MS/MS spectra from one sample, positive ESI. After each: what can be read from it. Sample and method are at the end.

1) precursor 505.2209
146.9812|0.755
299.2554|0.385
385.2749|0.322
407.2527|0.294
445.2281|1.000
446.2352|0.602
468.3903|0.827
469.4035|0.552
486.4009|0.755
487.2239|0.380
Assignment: Not annotated. Eluted at 6.7 min.

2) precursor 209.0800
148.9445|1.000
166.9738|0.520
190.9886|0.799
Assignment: Ion formula probably C11H13O4+. This scan alone may not settle the call. Some main peaks are unassigned, so the spectrum may be mixed. Eluted at 6.7 min.

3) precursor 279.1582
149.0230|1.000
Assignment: C16H23O4+; most likely C16H22O4 as [M+H]+. No structure assigned. Likely class: Benzene and substituted derivatives. (p = 0.85). Eluted at 6.7 min.
Peak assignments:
  149.0230 C8H5O3+
Candidates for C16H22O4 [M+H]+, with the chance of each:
  0.29 Diisobutyl phthalate, CC(C)COC(=O)c1ccccc1C(=O)OCC(C)C
  0.07 Dibutyl phthalate, CCCCOC(=O)c1ccccc1C(=O)OCCCC
  0.05 Octyl hydrogen phthalate, CCCCCCCCOC(=O)c1ccccc1C(=O)O
  0.59 something else

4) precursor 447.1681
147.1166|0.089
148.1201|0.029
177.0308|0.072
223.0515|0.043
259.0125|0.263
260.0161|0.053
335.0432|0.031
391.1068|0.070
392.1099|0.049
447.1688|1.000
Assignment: Mass differences fit C4H8 to 391.1068. Fragments with one fitting formula: 147.1166 C11H15+. Eluted at 6.8 min.

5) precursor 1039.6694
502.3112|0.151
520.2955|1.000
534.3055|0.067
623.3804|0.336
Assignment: Ion formula probably C52H101N2O14P2+. This scan alone may not settle the call. Some main peaks are unassigned, so the spectrum may be mixed. Eluted at 6.8 min.

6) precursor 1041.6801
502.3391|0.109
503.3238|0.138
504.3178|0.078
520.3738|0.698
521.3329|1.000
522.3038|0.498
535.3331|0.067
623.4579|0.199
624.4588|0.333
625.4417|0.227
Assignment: Ion formula probably C52H101N2O14P2+. The selected precursor is its M+2 isotope peak. Eluted at 6.8 min.

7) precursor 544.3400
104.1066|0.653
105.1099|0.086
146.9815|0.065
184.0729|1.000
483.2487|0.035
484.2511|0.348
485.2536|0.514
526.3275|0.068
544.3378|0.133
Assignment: Likely the lipid LPC 20:4 (C28H50NO7P, [M+H]+). (p = 0.75). Eluted at 6.9 min.
Peak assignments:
  104.1066 C5H14NO+
  184.0729 C5H15NO4P+
  526.3275 C28H49NO6P+ (H2O lost)
  544.3378 C28H51NO7P+ precursor

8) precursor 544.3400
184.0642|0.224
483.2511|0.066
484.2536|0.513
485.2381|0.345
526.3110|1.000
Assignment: Ion formula probably C28H51NO7P+. This scan alone may not settle the call. Some main peaks are unassigned, so the spectrum may be mixed. Eluted at 6.9 min.

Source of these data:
Species: Homo sapiens
MS platform: LTQ Velos ETD
Preparation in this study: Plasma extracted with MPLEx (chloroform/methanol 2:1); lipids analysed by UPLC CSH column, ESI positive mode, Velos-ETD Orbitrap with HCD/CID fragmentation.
Method: LC-MS/MS lipidomics, positive mode
Material: blood plasma
Clinical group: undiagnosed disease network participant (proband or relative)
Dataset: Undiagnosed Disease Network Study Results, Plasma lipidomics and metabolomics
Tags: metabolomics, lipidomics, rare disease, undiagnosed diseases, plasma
